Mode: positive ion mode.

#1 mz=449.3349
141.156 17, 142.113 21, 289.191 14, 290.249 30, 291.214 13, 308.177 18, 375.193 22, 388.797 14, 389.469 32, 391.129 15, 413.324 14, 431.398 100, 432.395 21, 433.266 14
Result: Ion formula probably C26H45N2O4+. This scan alone may not settle the call. Retention time: 88.0 min.

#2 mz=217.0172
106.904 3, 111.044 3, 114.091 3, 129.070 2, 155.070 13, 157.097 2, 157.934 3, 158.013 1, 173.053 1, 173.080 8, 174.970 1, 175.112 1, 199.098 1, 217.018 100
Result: Fragments with one fitting formula: 111.044 C6H7O2+. No confident formula. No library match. Retention time: 87.9 min.

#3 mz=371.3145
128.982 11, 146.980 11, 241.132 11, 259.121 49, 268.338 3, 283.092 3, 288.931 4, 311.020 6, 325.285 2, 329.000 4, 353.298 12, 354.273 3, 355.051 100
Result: The ion is C22H43O4+. This scan alone may not settle the call. Much of the strong signal is not assigned to this ion. Retention time: 88.2 min.

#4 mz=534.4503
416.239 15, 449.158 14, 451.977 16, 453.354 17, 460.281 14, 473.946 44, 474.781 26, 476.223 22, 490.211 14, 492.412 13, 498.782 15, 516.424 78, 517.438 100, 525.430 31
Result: Ion formula probably C33H60NO4+. This scan alone may not settle the call. Much of the strong signal is not assigned to this ion. Retention time: 88.1 min.

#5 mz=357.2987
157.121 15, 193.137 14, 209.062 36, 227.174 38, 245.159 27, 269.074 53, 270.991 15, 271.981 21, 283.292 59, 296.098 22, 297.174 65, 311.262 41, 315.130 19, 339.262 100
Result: Ion formula probably C21H41O4+. This scan alone may not settle the call. Much of the strong signal is not assigned to this ion. Retention time: 87.8 min.

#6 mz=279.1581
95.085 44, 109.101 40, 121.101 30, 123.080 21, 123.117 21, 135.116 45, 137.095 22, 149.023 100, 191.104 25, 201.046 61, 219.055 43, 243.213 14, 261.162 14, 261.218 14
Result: C16H23O4+; most likely C16H22O4 as [M+H]+. No structure assigned. Confidence 0.97. Retention time: 87.9 min.
Assigned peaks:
- 149.023 = C8H5O3+
- 137.095 = C9H13O+
- 135.116 = C10H15+
- 123.117 = C9H15+
- 123.080 = C8H11O+
- 121.101 = C9H13+
- 109.101 = C8H13+
- 95.085 = C7H11+
Ranked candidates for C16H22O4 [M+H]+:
- 0.30 Dibutyl phthalate, CCCCOC(=O)c1ccccc1C(=O)OCCCC
- 0.07 Diisobutyl phthalate, CC(C)COC(=O)c1ccccc1C(=O)OCC(C)C
- 0.63 not listed

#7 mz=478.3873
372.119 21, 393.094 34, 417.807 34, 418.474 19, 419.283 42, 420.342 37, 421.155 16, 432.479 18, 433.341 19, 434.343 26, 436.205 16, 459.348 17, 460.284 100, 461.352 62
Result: Ion formula probably C29H52NO4+. This scan alone may not settle the call. Retention time: 88.1 min.

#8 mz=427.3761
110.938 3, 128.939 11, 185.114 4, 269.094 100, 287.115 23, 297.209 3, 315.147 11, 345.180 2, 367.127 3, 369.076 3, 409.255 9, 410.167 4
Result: The ion is C26H51O4+. This scan alone may not settle the call. Much of the strong signal is not assigned to this ion. Retention time: 87.8 min.

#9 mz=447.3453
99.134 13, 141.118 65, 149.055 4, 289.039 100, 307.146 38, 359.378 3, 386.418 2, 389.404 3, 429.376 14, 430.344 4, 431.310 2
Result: Ion formula probably C28H47O4+. This scan alone may not settle the call. Much of the strong signal is not assigned to this ion. Retention time: 88.0 min.

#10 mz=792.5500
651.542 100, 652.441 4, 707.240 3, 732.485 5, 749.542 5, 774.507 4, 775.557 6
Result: Ion formula probably C45H79NO8P+. This scan alone may not settle the call. Retention time: 88.0 min.

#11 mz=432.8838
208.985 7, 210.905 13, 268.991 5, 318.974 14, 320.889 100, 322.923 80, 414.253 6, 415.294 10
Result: Likely inorganic or metal-containing ion. Confidence 0.80. Retention time: 87.9 min.

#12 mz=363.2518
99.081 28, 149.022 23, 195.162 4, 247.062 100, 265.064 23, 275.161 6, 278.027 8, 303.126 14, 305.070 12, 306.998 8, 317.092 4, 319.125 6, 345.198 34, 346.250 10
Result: Ion formula probably C22H35O4+. Much of the strong signal is not assigned to this ion. Retention time: 87.7 min.

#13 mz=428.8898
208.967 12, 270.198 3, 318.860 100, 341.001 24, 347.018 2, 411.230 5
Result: Likely inorganic or metal-containing ion. Confidence 0.80. Retention time: 88.2 min.

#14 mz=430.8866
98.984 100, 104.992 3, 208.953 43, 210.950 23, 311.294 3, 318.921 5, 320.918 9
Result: Likely inorganic or metal-containing ion. Confidence 0.80. Retention time: 87.8 min.

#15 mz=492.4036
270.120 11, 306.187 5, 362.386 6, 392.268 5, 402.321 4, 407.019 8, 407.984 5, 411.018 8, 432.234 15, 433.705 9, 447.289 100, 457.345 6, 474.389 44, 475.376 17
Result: Ion formula probably C30H54NO4+. Retention time: 87.9 min.

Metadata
Sample origin: Mus musculus
Instrument: LTQ Orbitrap Velos
Method: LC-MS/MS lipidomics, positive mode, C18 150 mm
Treatment: wild-type West Nile virus
Time: 1 days
Strain: C57BL/6J
Extract: MPLEx chloroform/methanol, lipid phase
Material: brain cortex
Dataset: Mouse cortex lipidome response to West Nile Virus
Tags: omics, lipidomics, WNV
